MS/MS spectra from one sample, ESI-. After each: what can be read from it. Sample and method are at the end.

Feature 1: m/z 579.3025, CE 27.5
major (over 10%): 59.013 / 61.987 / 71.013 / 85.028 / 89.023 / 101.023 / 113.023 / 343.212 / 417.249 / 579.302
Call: Formula candidates: C28H43N4O9-, score 0.11.

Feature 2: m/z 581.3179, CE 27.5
major (over 10%): 59.013 / 71.012 / 285.207 [C16H29O4-] / 303.218 [C16H31O5-] / 429.249 [C22H37O8-] / 447.260 [C22H39O9-] / 448.263 / 465.270 [C22H41O10-] / 489.270 [C24H41O10- loss of C3H8O3] / 507.280 [C24H43O11- loss of C3H6O2]
Call: Best ion formula, uncertain: C27H49O13-.

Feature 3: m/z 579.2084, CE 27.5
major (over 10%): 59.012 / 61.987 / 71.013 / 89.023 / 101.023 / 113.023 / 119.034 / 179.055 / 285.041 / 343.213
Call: Formula candidates: C29H31N4O9-, score 0.10.

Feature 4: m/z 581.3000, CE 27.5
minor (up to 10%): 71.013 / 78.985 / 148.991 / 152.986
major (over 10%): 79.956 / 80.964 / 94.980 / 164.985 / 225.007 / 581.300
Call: Best ion formula, uncertain: C27H49O11S-. This spectrum alone may not be enough to confirm it.

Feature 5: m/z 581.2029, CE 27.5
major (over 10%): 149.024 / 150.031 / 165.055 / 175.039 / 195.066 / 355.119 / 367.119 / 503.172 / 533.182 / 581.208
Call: Ion C31H33O11-, likely [M-H]- of C31H34O11; structure open.

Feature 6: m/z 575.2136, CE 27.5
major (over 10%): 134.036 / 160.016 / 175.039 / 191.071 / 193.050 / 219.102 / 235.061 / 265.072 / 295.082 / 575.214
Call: Formula candidates: C30H31N4O8-, score 0.20.

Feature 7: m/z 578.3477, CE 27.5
minor (up to 10%): 61.987 / 80.964 / 152.995 / 224.069 [C7H15NO5P-]
major (over 10%): 59.013 / 78.958 / 279.233 [C18H31O2-] / 280.236 / 504.310 [C25H47NO7P- loss of C3H6O2] / 505.313
Call: A weak lead: LPC 18:2, C26H50NO7P, [M+CH3COO]-.

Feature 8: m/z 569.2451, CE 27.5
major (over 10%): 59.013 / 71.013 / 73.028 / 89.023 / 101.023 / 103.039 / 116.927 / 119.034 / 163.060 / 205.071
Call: The ion is C24H41O15-.

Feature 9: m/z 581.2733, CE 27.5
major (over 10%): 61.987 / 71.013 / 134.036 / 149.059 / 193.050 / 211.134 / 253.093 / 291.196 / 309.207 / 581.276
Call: Formula candidates: C27H42N4O8P-, score 0.31.

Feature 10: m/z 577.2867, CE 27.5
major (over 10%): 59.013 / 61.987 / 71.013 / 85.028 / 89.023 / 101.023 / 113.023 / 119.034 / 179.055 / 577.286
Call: Formula candidates: C28H41N4O9-, score 0.11.

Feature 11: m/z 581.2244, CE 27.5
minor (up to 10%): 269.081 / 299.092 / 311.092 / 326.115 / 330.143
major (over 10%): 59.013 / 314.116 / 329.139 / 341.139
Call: Best ion formula, uncertain: C28H37O13-.

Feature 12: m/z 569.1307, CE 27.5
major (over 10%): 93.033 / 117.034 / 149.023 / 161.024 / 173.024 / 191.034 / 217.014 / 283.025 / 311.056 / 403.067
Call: Formula candidates: C29H21N4O9-, score 0.08.

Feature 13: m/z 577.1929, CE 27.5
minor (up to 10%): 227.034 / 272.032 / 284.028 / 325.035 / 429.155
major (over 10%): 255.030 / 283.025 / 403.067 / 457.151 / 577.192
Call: Formula candidates: C29H29N4O9-, score 0.39.

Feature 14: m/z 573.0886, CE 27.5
major (over 10%): 125.023 / 163.003 / 227.034 [C13H7O4-] / 243.030 [C13H7O5-] / 271.025 / 283.024 / 299.020 / 315.015 / 403.067 [C19H15O10-] / 435.056 [C19H15O12-]
Call: The ion is C26H21O15-.
Possible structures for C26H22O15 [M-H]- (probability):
- Mangiferin 6a(2)-O-gallate, O=C(OCC1OC(c2c(O)cc3oc4cc(O)c(O)cc4c(=O)c3c2O)C(O)C(O)C1O)c1cc(O)c(O)c(O)c1, p=0.14
- O=C(OC1C(c2c(O)cc3oc4cc(O)c(O)cc4c(=O)c3c2O)OC(CO)C(O)C1O)c1cc(O)c(O)c(O)c1, p=0.05
- O=C(OC1C(c2c(O)cc(O)c3c(=O)c4cc(O)c(O)cc4oc23)OC(CO)C(O)C1O)c1cc(O)c(O)c(O)c1, p=0.04
- other, p=0.77

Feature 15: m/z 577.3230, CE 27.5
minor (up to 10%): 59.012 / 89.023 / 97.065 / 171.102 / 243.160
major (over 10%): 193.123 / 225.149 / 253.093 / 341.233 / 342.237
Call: Formula candidates: C29H45N4O8-, score 0.17.

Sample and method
Species named by the depositors: Bombax ceiba
MS platform: Q Exactive
Title: Reference metabolome of Bombax ceiba, several tissues, redundant spectra removed
